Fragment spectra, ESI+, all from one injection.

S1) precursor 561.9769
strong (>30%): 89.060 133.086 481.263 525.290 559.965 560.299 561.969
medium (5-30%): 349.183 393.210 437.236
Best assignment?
Low-mass fragments fit 89.060 C4H9O2+. Formula: undetermined. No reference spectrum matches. tR 283 s.

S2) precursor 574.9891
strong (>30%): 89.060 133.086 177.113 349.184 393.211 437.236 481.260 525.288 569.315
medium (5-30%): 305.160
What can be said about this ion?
Low-mass fragments fit 89.060 C4H9O2+. Formula: undetermined. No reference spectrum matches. tR 285 s.

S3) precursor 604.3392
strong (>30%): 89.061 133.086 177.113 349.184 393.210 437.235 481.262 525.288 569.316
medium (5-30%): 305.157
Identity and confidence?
Low-mass fragments fit 89.061 C4H9O2+. Formula: undetermined. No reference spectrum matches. tR 286 s.

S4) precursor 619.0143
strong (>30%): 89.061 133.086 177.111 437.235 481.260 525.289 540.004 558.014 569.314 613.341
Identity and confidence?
Low-mass fragments fit 89.061 C4H9O2+. Formula: undetermined. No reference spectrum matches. tR 288 s.

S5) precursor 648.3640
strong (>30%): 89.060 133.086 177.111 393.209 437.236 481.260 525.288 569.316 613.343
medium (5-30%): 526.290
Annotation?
Low-mass fragments fit 89.060 C4H9O2+. Formula: undetermined. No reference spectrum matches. tR 289 s.

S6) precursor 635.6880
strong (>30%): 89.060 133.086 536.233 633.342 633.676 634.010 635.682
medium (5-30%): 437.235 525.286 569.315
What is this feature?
Low-mass fragments fit 89.060 C4H9O2+. Formula: undetermined. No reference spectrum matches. tR 290 s.

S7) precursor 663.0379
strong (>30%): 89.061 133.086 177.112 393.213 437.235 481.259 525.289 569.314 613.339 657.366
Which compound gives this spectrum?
Low-mass fragments fit 89.061 C4H9O2+. Formula: undetermined. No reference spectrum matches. tR 290 s.

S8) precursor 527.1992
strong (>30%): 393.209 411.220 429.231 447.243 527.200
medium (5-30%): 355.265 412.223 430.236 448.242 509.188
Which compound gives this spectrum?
Precursor loses H2O to 509.188, SO3 to 447.243. Formula candidates: C23H35N4O6S2+ (score 0.13, explains 82%). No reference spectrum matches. tR 311 s.

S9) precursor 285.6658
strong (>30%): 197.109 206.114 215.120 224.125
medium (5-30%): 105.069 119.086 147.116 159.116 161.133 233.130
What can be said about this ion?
Formula: undetermined. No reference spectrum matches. tR 318 s.

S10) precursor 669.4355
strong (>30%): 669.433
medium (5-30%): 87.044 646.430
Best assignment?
Ion formula probably C40H61O8+. A better scan would help confirm this. tR 577 s.
Peaks: 669.433: C40H61O8+ (precursor) | 87.044: C4H7O2+

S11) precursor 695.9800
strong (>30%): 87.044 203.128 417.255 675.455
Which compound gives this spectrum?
Reads as inorganic or metal-containing ion. A better scan would help confirm this. tR 586 s.

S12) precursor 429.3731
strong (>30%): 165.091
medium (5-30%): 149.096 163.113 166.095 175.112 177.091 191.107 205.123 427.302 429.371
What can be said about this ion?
Likely formula C29H48O2 ([M+H]+, ion C29H49O2+). Likely class: Prenol lipids. tR 629 s.
Structure candidates for C29H48O2 [M+H]+, most likely first: 30% C=C(C)CCCC(C)CCCC(C)CCCC1(C)CCc2c(C)c(O)c(C)c(C)c2O1 | 3% C=C(C)C(CCC(C)CCCC(C)C)CCC1(C)CCc2c(C)c(O)c(C)c(C)c2O1 | 67% other
Peaks: 429.371: C29H49O2+ (precursor) | 205.123: C13H17O2+ | 191.107: C12H15O2+ | 177.091: C11H13O2+ | 175.112: C12H15O+ | 165.091: C10H13O2+ | 163.113: C11H15O+ | 149.096: C10H13O+

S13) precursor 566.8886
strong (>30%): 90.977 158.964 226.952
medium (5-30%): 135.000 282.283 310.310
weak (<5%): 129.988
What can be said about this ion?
Reads as inorganic or metal-containing ion. tR 671 s.

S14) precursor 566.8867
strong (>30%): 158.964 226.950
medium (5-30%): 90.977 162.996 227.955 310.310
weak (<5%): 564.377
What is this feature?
Reads as inorganic or metal-containing ion. tR 702 s.

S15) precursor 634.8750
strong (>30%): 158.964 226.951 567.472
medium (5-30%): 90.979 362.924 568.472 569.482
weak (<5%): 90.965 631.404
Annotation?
Reads as inorganic or metal-containing ion. tR 715 s.

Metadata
Organism or sample type: Mus musculus
Instrument: maXis
Study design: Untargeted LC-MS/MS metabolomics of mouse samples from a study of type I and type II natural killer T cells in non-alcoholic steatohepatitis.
Preparation in this study: C18 reversed-phase UHPLC, Bruker maXis Impact QTOF, positive polarity LC-MS/MS.
Run details: method: C18 reversed-phase UHPLC, positive mode, maXis Impact
Study: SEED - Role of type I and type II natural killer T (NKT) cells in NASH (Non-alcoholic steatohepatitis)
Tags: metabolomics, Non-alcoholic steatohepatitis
